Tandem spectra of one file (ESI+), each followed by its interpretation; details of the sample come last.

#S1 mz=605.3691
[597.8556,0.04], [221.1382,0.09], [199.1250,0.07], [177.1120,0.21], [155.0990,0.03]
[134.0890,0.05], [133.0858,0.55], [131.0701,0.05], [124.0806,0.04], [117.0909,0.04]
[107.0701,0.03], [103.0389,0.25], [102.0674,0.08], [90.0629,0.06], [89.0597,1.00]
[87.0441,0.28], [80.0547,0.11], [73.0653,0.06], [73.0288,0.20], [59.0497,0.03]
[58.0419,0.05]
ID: Small ions: 133.0858 C6H13O3+, 103.0389 C4H7O3+, 89.0597 C4H9O2+, 87.0441 C4H7O2+, 73.0653 C4H9O+, 73.0288 C3H5O2+. Often a marker: 133.0858 (polyethylene glycol unit), 89.0597 (polyethylene glycol unit); isomers are possible. The spectrum may be mixed. Elutes at 550 s. CE 30.

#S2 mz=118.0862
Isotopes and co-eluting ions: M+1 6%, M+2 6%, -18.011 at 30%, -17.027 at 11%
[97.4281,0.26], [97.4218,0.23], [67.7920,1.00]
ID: Best ion formula, uncertain: C5H12NO2+. A better scan would help confirm this. Some main peaks are unassigned, so the spectrum may be mixed. Elutes at 550 s. CE 30.

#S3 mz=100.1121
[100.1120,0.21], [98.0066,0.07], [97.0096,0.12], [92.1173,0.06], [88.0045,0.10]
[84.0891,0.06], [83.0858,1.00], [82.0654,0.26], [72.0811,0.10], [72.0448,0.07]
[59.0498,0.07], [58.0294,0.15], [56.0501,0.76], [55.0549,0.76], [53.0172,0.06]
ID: Best ion formula, uncertain: C6H14N+. The call may need more than this one scan. The spectrum may be mixed. Elutes at 549 s. CE 30.
Peaks:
m/z 100.1120 precursor
m/z 83.0858 C6H11+ (NH3 lost)
m/z 72.0811 C4H10N+ (C2H4 lost)
m/z 56.0501 C3H6N+ (C3H8 lost)
m/z 55.0549 C4H7+ (C2H7N lost)
Chance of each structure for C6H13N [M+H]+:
Cyclohexylamine, NC1CCCCC1 0.42
none of these 0.58

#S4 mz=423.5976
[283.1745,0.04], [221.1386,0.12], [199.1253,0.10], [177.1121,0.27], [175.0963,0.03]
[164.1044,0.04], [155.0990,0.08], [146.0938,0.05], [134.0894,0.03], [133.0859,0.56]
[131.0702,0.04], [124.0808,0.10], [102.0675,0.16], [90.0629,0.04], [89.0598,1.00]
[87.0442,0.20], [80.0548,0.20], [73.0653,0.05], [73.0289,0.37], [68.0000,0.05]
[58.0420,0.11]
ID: Likely multiply charged ion. This ion alone may not settle the call. The spectrum may be mixed. Elutes at 553 s. CE 30.

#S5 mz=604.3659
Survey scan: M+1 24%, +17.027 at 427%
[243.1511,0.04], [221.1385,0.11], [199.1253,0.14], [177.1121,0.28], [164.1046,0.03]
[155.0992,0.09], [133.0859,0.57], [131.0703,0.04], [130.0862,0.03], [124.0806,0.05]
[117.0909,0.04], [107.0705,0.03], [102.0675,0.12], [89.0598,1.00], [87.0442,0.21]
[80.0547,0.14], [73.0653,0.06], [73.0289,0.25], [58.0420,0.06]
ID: Small ions: 133.0859 C6H13O3+, 89.0598 C4H9O2+, 87.0442 C4H7O2+, 73.0653 C4H9O+, 73.0289 C3H5O2+. Often a marker: 133.0859 (polyethylene glycol unit), 89.0598 (polyethylene glycol unit); isomers are possible. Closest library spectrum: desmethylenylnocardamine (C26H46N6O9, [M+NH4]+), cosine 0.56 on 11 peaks; too weak to name it. Elutes at 548 s. CE 30.

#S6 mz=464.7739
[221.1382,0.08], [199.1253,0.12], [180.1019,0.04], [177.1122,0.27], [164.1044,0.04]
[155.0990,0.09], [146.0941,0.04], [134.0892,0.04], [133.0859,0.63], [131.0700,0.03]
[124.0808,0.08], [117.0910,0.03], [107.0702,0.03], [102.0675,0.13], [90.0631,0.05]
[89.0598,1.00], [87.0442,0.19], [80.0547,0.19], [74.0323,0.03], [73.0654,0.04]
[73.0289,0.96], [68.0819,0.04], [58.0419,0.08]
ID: Small ions: 133.0859 C6H13O3+, 89.0598 C4H9O2+, 87.0442 C4H7O2+, 73.0289 C3H5O2+. Often a marker: 133.0859 (polyethylene glycol unit), 89.0598 (polyethylene glycol unit); isomers are possible. The spectrum may be mixed. Elutes at 553 s. CE 30.

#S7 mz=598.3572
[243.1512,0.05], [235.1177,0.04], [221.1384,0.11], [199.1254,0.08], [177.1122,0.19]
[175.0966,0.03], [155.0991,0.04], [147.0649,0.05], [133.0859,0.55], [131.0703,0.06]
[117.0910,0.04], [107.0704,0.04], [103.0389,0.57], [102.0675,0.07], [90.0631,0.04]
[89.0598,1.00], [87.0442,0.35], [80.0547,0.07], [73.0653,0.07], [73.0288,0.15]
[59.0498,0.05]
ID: Best ion formula, uncertain: C31H52NO10+. The call may need more than this one scan. The spectrum may be mixed. Elutes at 549 s. CE 30.
Peaks:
m/z 221.1384 C10H21O5+
m/z 177.1122 C8H17O4+
m/z 147.0649 C6H11O4+
m/z 133.0859 C6H13O3+
m/z 131.0703 C6H11O3+
m/z 117.0910 C6H13O2+
m/z 103.0389 C4H7O3+
m/z 89.0598 C4H9O2+
m/z 87.0442 C4H7O2+
m/z 73.0653 C4H9O+
m/z 73.0288 C3H5O2+
m/z 59.0498 C3H7O+
Chance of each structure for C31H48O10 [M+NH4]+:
CC(C)(c1ccc(OCCOCCOCCOCCO)cc1)c1ccc(OCCOCCOCCOCCO)cc1 0.24
CCC(c1ccc(OCCOCCOCCOCCO)cc1)c1ccc(OCCOCCOCCOCCO)cc1 0.05
none of these 0.71

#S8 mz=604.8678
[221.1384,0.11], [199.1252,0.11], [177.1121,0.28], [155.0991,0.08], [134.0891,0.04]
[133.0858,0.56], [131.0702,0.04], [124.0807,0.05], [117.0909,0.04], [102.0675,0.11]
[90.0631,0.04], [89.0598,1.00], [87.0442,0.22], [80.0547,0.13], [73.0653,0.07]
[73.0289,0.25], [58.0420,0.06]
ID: Small ions: 133.0858 C6H13O3+, 89.0598 C4H9O2+, 87.0442 C4H7O2+, 73.0653 C4H9O+, 73.0289 C3H5O2+. Often a marker: 133.0858 (polyethylene glycol unit), 89.0598 (polyethylene glycol unit); isomers are possible. The spectrum may be mixed. Elutes at 549 s. CE 30.

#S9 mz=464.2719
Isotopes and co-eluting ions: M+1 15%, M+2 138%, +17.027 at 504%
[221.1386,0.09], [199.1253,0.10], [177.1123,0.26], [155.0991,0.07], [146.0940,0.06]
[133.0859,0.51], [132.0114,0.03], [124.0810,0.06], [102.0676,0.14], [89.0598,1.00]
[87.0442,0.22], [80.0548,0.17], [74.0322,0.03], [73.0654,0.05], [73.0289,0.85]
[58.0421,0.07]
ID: Small ions: 133.0859 C6H13O3+, 89.0598 C4H9O2+, 87.0442 C4H7O2+, 73.0289 C3H5O2+. Often a marker: 133.0859 (polyethylene glycol unit), 89.0598 (polyethylene glycol unit); isomers are possible. Elutes at 552 s. CE 30.

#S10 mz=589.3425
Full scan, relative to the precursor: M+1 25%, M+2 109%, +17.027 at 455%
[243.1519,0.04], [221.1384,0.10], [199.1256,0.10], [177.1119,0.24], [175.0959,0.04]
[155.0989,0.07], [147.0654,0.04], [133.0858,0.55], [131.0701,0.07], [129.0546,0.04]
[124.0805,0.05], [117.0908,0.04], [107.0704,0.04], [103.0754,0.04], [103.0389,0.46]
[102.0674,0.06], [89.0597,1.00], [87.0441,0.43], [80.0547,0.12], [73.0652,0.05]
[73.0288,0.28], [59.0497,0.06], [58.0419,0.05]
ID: Ion C26H53O14+, likely [M+H]+ of C26H52O14; structure open. Elutes at 550 s. CE 30.
Peaks:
m/z 221.1384 C10H21O5+
m/z 177.1119 C8H17O4+
m/z 175.0959 C8H15O4+
m/z 133.0858 C6H13O3+
m/z 131.0701 C6H11O3+
m/z 117.0908 C6H13O2+
m/z 103.0389 C4H7O3+
m/z 89.0597 C4H9O2+
m/z 87.0441 C4H7O2+
m/z 73.0652 C4H9O+
m/z 73.0288 C3H5O2+
m/z 59.0497 C3H7O+

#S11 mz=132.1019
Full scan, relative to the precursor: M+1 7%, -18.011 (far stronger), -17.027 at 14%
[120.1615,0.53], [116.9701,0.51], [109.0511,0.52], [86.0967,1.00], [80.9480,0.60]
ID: Ion C6H14NO2+, likely [M+H]+ of C6H13NO2; structure open. Some main peaks are unassigned, so the spectrum may be mixed. Elutes at 551 s. CE 30.

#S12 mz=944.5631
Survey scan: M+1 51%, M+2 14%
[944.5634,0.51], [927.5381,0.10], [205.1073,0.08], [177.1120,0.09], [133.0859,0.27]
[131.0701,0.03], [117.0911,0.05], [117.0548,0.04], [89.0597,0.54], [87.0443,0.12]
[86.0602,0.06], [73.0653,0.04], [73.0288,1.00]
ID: Best ion formula, uncertain: C41H86NO22+. Elutes at 554 s. CE 30.
Peaks:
m/z 944.5634 precursor
m/z 927.5381 C41H83O22+ (NH3 lost)
m/z 205.1073 C9H17O5+
m/z 177.1120 C8H17O4+
m/z 133.0859 C6H13O3+
m/z 117.0911 C6H13O2+
m/z 89.0597 C4H9O2+
m/z 87.0443 C4H7O2+
m/z 73.0653 C4H9O+
m/z 73.0288 C3H5O2+
Chance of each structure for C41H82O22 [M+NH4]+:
O=C(O)CCOCCOCCOCCOCCOCCOCCOCCOCCOCCOCCOCCOCCOCCOCCOCCOCCOCCOCCOCCO 0.15
O=COCCOCCOCCOCCOCCOCCOCCOCCOCCOCCOCCOCCOCCOCCOCCOCCOCCOCCOCCOCCO (in silico) 0.09
COC(=O)COCCOCCOCCOCCOCCOCCOCCOCCOCCOCCOCCOCCOCCOCCOCCOCCOCCOCCOCCO 0.08
none of these 0.68

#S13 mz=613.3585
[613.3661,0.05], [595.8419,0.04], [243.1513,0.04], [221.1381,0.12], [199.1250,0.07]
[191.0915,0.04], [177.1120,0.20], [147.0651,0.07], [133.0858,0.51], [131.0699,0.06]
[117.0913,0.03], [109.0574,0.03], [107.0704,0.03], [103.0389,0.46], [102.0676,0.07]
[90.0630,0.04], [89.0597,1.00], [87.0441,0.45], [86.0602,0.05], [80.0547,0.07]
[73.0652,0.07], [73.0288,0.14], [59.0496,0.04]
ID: Ranked ion formulas (unconfirmed): C32H53O11+ (score 0.77, explains 81%). Under C32H53O11+: main product ions: 221.1381 C10H21O5+, 177.1120 C8H17O4+, 147.0651 C6H11O4+, 133.0858 C6H13O3+, 131.0699 C6H11O3+, 103.0389 C4H7O3+, 89.0597 C4H9O2+, 87.0441 C4H7O2+, 73.0652 C4H9O+, 73.0288 C3H5O2+, 59.0496 C3H7O+. The spectrum may be mixed. Elutes at 552 s. CE 30.

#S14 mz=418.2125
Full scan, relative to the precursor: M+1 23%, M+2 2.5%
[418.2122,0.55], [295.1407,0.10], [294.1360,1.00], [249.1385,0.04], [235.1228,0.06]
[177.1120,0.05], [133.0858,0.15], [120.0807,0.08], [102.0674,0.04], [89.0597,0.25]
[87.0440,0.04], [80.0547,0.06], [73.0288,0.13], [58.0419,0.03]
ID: Small ions: 133.0858 C6H13O3+, 120.0807 C8H10N+, 89.0597 C4H9O2+, 73.0288 C3H5O2+. Often a marker: 89.0597 (polyethylene glycol unit); isomers are possible. Elutes at 552 s. CE 30.

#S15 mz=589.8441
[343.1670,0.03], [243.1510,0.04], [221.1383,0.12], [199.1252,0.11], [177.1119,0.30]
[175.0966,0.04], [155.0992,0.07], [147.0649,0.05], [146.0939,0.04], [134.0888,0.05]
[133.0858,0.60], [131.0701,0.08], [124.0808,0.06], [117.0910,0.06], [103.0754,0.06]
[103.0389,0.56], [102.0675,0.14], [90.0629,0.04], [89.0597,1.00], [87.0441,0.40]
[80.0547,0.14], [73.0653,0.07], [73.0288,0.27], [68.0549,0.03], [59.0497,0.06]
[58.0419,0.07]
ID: Small ions: 133.0858 C6H13O3+, 131.0701 C6H11O3+, 117.0910 C6H13O2+, 103.0754 C5H11O2+, 103.0389 C4H7O3+, 89.0597 C4H9O2+, 87.0441 C4H7O2+, 73.0653 C4H9O+, 73.0288 C3H5O2+, 59.0497 C3H7O+. Often a marker: 133.0858 (polyethylene glycol unit), 89.0597 (polyethylene glycol unit); isomers are possible. The spectrum may be mixed. Elutes at 551 s. CE 30.

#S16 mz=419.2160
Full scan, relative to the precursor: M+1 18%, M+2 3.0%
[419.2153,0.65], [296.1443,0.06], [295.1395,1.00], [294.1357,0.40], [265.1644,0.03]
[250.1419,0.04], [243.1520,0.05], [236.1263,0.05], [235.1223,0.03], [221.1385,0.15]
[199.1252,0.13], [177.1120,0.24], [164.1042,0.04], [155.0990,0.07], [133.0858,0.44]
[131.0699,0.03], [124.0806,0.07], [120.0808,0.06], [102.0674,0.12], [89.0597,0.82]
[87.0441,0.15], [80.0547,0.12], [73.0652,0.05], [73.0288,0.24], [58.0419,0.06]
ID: Small ions: 133.0858 C6H13O3+, 120.0808 C8H10N+, 89.0597 C4H9O2+, 87.0441 C4H7O2+, 73.0288 C3H5O2+. Often a marker: 133.0858 (polyethylene glycol unit), 89.0597 (polyethylene glycol unit); isomers are possible. Elutes at 550 s. CE 30.

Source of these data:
Acquired on: Thermo Scientific Q Exactive Plus
